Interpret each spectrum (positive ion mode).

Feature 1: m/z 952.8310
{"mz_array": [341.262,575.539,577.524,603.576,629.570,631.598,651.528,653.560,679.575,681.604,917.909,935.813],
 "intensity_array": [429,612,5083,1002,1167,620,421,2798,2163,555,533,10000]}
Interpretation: Composition C61H110NO6+; not identified further. Class: Glycerolipids. It comes off at 27.9 min.
Fragment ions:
  575.539: C38H71O3+
  577.524: C40H67NO+•
  603.576: C43H73N+•
  629.570: C38H77O6+
  679.575: C41H77NO6+•
  681.604: C42H81O6+

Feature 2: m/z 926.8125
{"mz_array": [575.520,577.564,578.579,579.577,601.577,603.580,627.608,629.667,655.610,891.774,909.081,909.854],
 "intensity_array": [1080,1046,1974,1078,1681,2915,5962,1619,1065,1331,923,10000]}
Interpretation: Composition C59H108NO6+; not identified further. This scan alone may not settle the call. It comes off at 27.6 min.

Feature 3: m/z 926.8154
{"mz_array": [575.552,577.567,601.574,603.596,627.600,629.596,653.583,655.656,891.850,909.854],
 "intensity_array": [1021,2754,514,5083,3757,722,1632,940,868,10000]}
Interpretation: Best ion formula, uncertain: C59H108NO6+. It comes off at 27.8 min.

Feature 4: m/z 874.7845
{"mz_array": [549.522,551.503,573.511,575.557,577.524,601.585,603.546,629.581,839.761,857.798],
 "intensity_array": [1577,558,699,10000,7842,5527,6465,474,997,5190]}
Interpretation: Best ion formula, uncertain: C55H104NO6+. It comes off at 27.7 min.

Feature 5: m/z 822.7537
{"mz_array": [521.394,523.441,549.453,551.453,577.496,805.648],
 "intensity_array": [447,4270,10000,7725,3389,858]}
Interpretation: Composition C51H100NO6+; not identified further. This scan alone may not settle the call. Much of the strong signal is not assigned to this ion. It comes off at 27.6 min.

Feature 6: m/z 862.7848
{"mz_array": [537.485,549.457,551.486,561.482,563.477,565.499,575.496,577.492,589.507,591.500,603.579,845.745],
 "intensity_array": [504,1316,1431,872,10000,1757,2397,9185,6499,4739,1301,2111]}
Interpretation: Composition C54H104NO6+; not identified further. Much of the strong signal is not assigned to this ion. It comes off at 27.8 min.

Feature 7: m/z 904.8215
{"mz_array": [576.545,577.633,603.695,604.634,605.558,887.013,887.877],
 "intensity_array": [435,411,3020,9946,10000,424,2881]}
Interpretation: Best ion formula, uncertain: C57H108NO6+. What was isolated is the M+2 isotope of that ion. It comes off at 27.9 min.

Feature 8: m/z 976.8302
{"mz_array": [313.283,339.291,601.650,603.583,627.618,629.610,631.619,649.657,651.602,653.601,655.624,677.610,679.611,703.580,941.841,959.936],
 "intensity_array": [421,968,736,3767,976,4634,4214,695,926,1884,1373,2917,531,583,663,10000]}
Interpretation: Best ion formula, uncertain: C63H110NO6+. Class: Glycerolipids. It comes off at 27.6 min.
Fragment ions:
  629.610: C39H81O5+
  631.619: C46H79+
  653.601: C48H77+
  655.624: C41H83O5+
  677.610: C43H81O5+

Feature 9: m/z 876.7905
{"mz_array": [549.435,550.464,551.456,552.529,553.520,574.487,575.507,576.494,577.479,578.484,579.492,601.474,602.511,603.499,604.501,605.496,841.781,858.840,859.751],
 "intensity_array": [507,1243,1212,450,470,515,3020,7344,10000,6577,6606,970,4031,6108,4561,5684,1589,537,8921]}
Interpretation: Best ion formula, uncertain: C55H104NO6+. What was isolated is the M+2 isotope of that ion. It comes off at 27.7 min.

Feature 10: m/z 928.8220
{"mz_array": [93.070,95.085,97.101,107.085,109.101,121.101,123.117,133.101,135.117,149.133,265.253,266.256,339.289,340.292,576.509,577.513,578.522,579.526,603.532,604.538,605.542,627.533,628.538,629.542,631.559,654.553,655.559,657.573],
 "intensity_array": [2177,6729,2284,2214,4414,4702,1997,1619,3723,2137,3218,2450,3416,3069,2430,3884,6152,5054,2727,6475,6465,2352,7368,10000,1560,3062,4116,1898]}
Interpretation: Best ion formula, uncertain: C59H108NO6+. What was isolated is the M+2 isotope of that ion. It comes off at 27.8 min.

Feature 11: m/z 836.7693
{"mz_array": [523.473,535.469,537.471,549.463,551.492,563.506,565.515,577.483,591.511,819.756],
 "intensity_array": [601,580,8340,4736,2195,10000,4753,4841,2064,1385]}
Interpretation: Composition C52H102NO6+; not identified further. It comes off at 27.7 min.

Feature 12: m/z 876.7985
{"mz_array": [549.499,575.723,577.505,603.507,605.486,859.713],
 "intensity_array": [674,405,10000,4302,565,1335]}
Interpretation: Composition C55H106NO6+; not identified further. Class: Glycerolipids. This scan alone may not settle the call. It comes off at 27.9 min.
Fragment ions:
  577.505: C36H67NO4+•

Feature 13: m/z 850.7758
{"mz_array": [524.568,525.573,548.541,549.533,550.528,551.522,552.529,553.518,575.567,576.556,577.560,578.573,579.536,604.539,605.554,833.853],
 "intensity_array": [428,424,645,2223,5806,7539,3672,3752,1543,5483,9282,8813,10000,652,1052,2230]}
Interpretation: Composition C53H102NO6+; not identified further. What was isolated is the M+2 isotope of that ion. It comes off at 27.7 min.

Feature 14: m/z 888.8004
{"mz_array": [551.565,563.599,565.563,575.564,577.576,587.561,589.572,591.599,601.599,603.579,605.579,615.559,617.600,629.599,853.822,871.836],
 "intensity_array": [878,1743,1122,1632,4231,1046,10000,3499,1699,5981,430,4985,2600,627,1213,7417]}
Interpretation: Best ion formula, uncertain: C56H106NO6+. It comes off at 27.9 min.

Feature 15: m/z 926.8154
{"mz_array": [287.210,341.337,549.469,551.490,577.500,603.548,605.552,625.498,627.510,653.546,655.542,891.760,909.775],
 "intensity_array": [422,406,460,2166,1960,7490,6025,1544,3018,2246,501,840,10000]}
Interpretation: Composition C59H108NO6+; not identified further. It comes off at 27.9 min.

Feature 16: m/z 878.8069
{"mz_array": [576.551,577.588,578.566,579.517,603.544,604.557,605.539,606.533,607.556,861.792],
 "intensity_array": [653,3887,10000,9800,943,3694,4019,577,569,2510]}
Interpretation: Best ion formula, uncertain: C55H106NO6+. What was isolated is the M+2 isotope of that ion. It comes off at 27.9 min.

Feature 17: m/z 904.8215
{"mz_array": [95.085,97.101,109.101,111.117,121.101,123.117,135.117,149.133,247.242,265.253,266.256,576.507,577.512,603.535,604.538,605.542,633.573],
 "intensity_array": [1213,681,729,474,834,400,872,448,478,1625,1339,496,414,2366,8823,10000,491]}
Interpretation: Best ion formula, uncertain: C57H108NO6+. What was isolated is the M+2 isotope of that ion. It comes off at 27.9 min.

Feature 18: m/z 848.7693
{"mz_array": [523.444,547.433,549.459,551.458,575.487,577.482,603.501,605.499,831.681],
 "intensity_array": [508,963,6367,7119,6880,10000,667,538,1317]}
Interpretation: Best ion formula, uncertain: C53H102NO6+. This scan alone may not settle the call. It comes off at 27.7 min.

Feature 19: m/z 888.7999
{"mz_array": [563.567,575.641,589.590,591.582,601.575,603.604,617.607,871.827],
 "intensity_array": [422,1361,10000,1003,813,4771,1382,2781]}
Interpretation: Composition C56H106NO6+; not identified further. This scan alone may not settle the call. It comes off at 27.7 min.

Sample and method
Organism: Homo sapiens
Instrument: LTQ Orbitrap Velos
Run details: strain: Huh7 cell line; material: cultured cells (lipid extract); time: 24 h post infection; treatment: mock infection; method: positive ion mode lipidomics, LC-MS/MS
Study: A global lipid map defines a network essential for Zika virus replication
Keywords: lipidomics, Zika virus
